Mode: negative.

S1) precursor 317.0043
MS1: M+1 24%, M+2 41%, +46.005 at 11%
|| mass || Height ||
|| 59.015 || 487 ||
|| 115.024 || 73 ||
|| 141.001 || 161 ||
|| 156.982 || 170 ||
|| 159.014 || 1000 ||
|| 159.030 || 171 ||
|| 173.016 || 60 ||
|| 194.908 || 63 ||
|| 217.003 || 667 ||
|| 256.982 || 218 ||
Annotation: Neutral losses: C2H4O2 to 256.982. Low-mass fragments fit 59.015 C2H3O2-. No formula scored well. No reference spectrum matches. Eluted at 3.3 min. Energy setting: 30.

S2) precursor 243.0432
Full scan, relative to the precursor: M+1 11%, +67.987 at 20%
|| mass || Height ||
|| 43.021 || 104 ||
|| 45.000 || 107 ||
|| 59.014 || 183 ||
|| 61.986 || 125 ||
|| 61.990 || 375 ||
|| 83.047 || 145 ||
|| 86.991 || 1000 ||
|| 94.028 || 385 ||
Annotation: Ion formula C9H11N2O4S-; adduct and structure open. Likely class: Carboxylic acids and derivatives. A better scan would help confirm this. (p = 0.93). Eluted at 3.4 min. Energy setting: 30.
Fragment ions: m/z 59.014 C2H3O2- loss of C7H8N2O2S; m/z 86.991 C3H3OS- loss of C6H8N2O3

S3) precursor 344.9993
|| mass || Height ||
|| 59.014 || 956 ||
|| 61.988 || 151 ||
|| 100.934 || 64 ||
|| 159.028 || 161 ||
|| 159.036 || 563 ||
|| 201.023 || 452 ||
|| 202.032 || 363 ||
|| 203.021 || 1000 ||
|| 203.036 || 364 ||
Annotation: Low-mass fragments fit 59.014 C2H3O2-. No formula scored well. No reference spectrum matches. The spectrum may be mixed. Eluted at 3.4 min. Energy setting: 30.

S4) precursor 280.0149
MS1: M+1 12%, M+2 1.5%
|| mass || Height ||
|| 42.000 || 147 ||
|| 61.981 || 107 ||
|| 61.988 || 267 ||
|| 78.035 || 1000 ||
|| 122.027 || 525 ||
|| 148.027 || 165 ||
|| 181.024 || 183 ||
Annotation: Low-mass fragments fit 78.035 C5H4N-. No formula scored well. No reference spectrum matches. Eluted at 3.4 min. Energy setting: 30.

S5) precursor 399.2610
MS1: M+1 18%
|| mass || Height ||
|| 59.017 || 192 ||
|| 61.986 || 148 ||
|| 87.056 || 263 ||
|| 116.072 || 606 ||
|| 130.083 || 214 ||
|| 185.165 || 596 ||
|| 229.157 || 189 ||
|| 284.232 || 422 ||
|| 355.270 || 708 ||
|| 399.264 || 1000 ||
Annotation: Neutral losses: CO2 to 355.270. Low-mass fragments fit 116.072 C5H10NO2-, 87.056 C3H7N2O-. Formula candidates: C19H35N4O5- 0.18. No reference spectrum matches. Eluted at 3.4 min. Energy setting: 30.

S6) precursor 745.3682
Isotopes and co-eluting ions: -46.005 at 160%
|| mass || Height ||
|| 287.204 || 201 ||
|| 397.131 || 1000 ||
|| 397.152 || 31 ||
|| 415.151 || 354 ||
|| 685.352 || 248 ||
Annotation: Neutral losses: C2H4O2 to 685.352. Formula candidates: C40H58O11P- 0.27. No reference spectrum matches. Eluted at 3.4 min. Energy setting: 30.

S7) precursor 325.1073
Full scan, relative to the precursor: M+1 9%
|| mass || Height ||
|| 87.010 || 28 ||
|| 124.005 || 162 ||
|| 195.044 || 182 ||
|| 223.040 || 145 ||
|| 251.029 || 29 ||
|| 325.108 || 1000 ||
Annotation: [M-H]- of C11H22N2O7S, probably CC(C)(CO)C(O)C(=O)NCCC(=O)NCCS(=O)(=O)O. Likely class: Carboxylic acids and derivatives. (p = 0.78). Eluted at 3.4 min. Energy setting: 30.
Ranked candidates for C11H22N2O7S [M-H]-: CC(C)(CO)C(O)C(=O)NCCC(=O)NCCS(=O)(=O)O, p=78%; none of these, p=22%
Fragment ions: m/z 87.010 C3H3O3-; m/z 195.044 C5H11N2O4S- from *NCCC(=O)NCCS(=O)(=O)O; m/z 223.040 C6H11N2O5S- from *C(=O)NCCC(=O)NCCS(=O)(=O)O; m/z 325.108 C11H21N2O7S- precursor

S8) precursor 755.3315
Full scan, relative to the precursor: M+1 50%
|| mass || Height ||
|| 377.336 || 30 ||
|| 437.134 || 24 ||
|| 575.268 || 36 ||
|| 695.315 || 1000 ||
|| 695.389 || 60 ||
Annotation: Neutral losses: C2H4O2 to 695.315. Formula candidates: C46H47N2O8- 0.09. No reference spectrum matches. Eluted at 3.4 min. Energy setting: 30.

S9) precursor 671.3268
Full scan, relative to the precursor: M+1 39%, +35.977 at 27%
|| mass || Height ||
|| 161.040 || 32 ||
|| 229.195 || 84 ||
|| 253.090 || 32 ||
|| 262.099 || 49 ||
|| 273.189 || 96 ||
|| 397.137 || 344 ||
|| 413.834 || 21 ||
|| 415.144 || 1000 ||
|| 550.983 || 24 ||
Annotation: Best ion formula, uncertain: C33H51O14-. Eluted at 3.4 min. Energy setting: 30.
Fragment ions: m/z 229.195 C17H25-; m/z 397.137 C15H25O12-; m/z 415.144 C15H27O13-

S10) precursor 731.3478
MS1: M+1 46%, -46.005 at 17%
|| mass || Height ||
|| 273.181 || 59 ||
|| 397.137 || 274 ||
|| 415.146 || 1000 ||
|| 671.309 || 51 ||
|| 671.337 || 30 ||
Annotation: Best ion formula, uncertain: C35H55O16-. (p = 0.65). Eluted at 3.4 min. Energy setting: 30.
Fragment ions: m/z 397.137 C15H25O12-; m/z 415.146 C15H27O13-

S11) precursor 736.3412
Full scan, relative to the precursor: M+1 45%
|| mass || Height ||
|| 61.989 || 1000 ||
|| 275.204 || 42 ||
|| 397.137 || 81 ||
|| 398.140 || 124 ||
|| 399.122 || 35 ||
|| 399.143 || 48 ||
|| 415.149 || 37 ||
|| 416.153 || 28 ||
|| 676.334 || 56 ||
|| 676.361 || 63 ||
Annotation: Formula candidates: C30H60NO15P2- 0.38; C33H54NO17- 0.08. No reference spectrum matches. Eluted at 3.4 min. Energy setting: 30.

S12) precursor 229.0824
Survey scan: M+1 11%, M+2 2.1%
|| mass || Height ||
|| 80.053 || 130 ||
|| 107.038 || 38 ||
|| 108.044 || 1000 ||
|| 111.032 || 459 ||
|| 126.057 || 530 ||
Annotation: Best ion formula, uncertain: C9H13N2O5-. (p = 0.51). Eluted at 3.4 min. Energy setting: 30.
Fragment ions: m/z 108.044 C6H6NO- loss of C3H7NO4; m/z 126.057 C6H8NO2- loss of C3H5NO3

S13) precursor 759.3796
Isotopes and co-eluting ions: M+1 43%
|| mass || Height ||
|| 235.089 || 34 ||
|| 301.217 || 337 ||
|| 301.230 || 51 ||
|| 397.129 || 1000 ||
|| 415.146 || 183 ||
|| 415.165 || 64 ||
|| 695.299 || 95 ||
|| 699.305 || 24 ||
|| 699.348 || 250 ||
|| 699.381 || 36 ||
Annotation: No formula scored well. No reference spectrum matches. Eluted at 3.4 min. Energy setting: 30.

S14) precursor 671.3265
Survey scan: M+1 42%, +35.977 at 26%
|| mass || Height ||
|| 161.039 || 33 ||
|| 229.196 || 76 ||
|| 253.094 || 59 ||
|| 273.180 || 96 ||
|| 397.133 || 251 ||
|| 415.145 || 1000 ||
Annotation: Best ion formula, uncertain: C33H51O14-. Eluted at 3.4 min. Energy setting: 30.
Fragment ions: m/z 229.196 C17H25-; m/z 253.094 C9H17O8-; m/z 397.133 C15H25O12-; m/z 415.145 C15H27O13-

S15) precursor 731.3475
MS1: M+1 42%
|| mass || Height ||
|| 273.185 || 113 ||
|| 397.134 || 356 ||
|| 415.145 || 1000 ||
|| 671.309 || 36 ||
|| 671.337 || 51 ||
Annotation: Best ion formula, uncertain: C35H55O16-. Eluted at 3.4 min. Energy setting: 30.
Fragment ions: m/z 273.185 C18H25O2-; m/z 397.134 C15H25O12-; m/z 415.145 C15H27O13-

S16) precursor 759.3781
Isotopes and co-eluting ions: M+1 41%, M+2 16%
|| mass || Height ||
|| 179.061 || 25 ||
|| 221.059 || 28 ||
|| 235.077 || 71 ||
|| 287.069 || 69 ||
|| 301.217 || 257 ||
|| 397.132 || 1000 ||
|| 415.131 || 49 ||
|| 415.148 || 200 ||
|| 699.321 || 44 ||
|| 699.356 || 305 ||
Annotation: Neutral losses: C2H4O2 to 699.356. Formula candidates: C37H59O16- 0.67. The first would be C37H60O16 as [M-H]-. If C37H59O16-: fragment formulas: 699.356 C35H55O14-, 699.321 C34H51O15-, 415.131 C29H19O3-, 301.217 C20H29O2-, 287.069 C19H11O3-, 235.077 C16H11O2-. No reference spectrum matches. Eluted at 3.4 min. Energy setting: 30.

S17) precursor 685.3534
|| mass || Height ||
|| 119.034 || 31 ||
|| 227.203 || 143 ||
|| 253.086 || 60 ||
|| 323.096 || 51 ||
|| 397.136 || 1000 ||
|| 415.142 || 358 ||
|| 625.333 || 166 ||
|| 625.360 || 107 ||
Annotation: Neutral losses: C2H4O2 to 625.333. Formula candidates: C31H58O14P- 0.39. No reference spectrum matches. Eluted at 3.5 min. Energy setting: 30.

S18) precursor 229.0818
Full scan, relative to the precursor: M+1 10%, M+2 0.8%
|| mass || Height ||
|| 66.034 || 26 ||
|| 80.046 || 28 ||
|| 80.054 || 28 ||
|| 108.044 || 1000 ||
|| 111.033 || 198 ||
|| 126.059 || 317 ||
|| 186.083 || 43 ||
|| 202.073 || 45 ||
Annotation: Best ion formula, uncertain: C9H13N2O5-. (p = 0.51). Eluted at 3.5 min. Energy setting: 30.
Fragment ions: m/z 108.044 C6H6NO- loss of C3H7NO4; m/z 202.073 C8H12NO5- loss of HCN

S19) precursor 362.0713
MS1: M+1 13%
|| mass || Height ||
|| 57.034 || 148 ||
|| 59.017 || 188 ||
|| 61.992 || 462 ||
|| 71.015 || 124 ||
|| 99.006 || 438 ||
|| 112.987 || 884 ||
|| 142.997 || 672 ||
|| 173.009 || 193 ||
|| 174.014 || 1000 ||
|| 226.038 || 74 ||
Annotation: Low-mass fragments fit 142.997 C5H3O5-, 71.015 C3H3O2-, 57.034 C3H5O-. No formula scored well. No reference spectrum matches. Eluted at 3.5 min. Energy setting: 30.

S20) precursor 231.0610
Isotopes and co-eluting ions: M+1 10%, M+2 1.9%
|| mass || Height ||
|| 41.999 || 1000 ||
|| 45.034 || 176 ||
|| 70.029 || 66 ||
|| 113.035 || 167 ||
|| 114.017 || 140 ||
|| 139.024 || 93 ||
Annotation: C8H11N2O6-; most likely C8H12N2O6 as [M-H]-. No structure assigned. (p = 0.77). Eluted at 3.5 min. Energy setting: 30.
Fragment ions: m/z 41.999 CNO- loss of C7H11NO5; m/z 45.034 C2H5O- loss of C6H6N2O5; m/z 70.029 C3H4NO- loss of C5H7NO5; m/z 113.035 C4H5N2O2- loss of C4H6O4; m/z 139.024 C3H7O6- loss of C5H4N2

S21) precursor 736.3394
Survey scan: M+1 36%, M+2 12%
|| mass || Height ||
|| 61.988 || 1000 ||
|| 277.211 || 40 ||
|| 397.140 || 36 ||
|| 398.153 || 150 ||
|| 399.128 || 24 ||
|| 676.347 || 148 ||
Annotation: Formula candidates: C44H51NO7P- 0.29. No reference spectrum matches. Eluted at 3.5 min. Energy setting: 30.

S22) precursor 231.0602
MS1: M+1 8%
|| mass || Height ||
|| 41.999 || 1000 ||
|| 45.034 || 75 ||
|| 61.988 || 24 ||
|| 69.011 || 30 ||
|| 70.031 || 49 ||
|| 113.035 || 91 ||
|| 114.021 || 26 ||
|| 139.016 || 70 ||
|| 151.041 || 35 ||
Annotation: C8H11N2O6-; most likely C8H12N2O6 as [M-H]-. No structure assigned. Likely class: Carboxylic acids and derivatives. (p = 0.78). Eluted at 3.5 min. Energy setting: 30.
Fragment ions: m/z 41.999 CNO- loss of C7H11NO5; m/z 45.034 C2H5O- loss of C6H6N2O5; m/z 70.031 C3H4NO- loss of C5H7NO5; m/z 113.035 C4H5N2O2- loss of C4H6O4; m/z 139.016 C5H3N2O3- loss of C3H8O3

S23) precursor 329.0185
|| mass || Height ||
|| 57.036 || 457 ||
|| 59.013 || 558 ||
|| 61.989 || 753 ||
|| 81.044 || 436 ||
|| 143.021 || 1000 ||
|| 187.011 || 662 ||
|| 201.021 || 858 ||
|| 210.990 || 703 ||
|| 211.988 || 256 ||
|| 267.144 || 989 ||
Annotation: Low-mass fragments fit 59.013 C2H3O2-, 57.036 C3H5O-. No formula scored well. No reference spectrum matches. Eluted at 3.5 min. Energy setting: 30.

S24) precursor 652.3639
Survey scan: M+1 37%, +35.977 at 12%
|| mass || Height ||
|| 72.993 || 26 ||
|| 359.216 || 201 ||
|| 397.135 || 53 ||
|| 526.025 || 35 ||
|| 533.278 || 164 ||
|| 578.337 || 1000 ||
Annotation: Best ion formula, uncertain: C34H54NO11-. (p = 0.57). Eluted at 3.6 min. Energy setting: 30.
Fragment ions: m/z 578.337 C31H48NO9- loss of C3H6O2

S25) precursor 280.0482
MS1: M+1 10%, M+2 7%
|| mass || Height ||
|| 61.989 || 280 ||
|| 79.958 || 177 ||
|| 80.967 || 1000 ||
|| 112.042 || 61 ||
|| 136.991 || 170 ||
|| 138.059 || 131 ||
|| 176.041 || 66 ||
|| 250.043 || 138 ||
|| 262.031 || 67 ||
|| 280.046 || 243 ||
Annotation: Best ion formula, uncertain: C9H14NO7S-. Eluted at 3.6 min. Energy setting: 30.

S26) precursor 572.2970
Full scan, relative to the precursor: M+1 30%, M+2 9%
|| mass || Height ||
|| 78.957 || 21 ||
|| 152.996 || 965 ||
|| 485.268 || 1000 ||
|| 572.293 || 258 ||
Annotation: Tentatively the lipid LPS 22:4 (C28H48NO9P, [M-H]-). (p = 0.55). Eluted at 3.7 min. Energy setting: 30.
Fragment ions: m/z 152.996 C3H6O5P-; m/z 485.268 C25H42O7P- loss of C3H5NO2; m/z 572.293 C28H47NO9P- precursor

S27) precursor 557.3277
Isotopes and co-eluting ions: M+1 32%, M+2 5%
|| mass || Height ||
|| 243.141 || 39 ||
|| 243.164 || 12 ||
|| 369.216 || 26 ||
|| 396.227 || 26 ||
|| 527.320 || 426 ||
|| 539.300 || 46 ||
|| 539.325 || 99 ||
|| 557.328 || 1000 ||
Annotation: C25H45N6O8-; most likely C25H46N6O8 as [M-H]-. No structure assigned. (p = 0.79). Eluted at 3.7 min. Energy setting: 30.
Fragment ions: m/z 527.320 C24H43N6O7- loss of CH2O; m/z 557.328 C25H45N6O8- precursor

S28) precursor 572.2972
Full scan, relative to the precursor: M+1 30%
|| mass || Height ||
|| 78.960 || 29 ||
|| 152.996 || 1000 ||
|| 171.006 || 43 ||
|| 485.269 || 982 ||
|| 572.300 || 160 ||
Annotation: Tentatively the lipid LPS 22:4 (C28H48NO9P, [M-H]-). (p = 0.55). Eluted at 3.7 min. Energy setting: 30.
Fragment ions: m/z 152.996 C3H6O5P-; m/z 171.006 C3H8O6P-; m/z 485.269 C25H42O7P- loss of C3H5NO2; m/z 572.300 C28H47NO9P- precursor

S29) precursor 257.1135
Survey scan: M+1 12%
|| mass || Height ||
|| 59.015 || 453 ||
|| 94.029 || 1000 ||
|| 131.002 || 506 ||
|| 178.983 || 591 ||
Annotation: Best ion formula, uncertain: C11H17N2O5-. (p = 0.52). Eluted at 3.7 min. Energy setting: 30.
Fragment ions: m/z 59.015 C2H3O2- loss of C9H14N2O3; m/z 94.029 C5H4NO- loss of C6H13NO4

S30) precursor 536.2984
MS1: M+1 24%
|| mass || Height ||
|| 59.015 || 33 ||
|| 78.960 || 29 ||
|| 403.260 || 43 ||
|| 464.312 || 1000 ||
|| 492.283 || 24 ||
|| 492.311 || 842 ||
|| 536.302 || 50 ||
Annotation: Neutral losses: CO2 to 492.311. Formula candidates: C25H47NO9P- 0.78. The first would be C25H48NO9P as [M-H]-. If C25H47NO9P-: fragment formulas: 492.311 C24H47NO7P-, 464.312 C23H47NO6P-, 403.260 C21H40O5P-. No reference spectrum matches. Eluted at 3.7 min. Energy setting: 30.

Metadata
Mass spectrometer: ABI Sciex 6600 TripleTOF
Study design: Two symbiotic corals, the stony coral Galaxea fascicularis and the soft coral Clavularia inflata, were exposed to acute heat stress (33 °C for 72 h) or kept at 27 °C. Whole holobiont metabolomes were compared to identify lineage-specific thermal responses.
This injection: method: HILIC, negative mode; run type: pooled QC; chromatography: HILIC; ACQUITY UPLC BEH Amide (100 x 2.1mm,1.7um); material: Holobiont; sample source: holobiont
Title: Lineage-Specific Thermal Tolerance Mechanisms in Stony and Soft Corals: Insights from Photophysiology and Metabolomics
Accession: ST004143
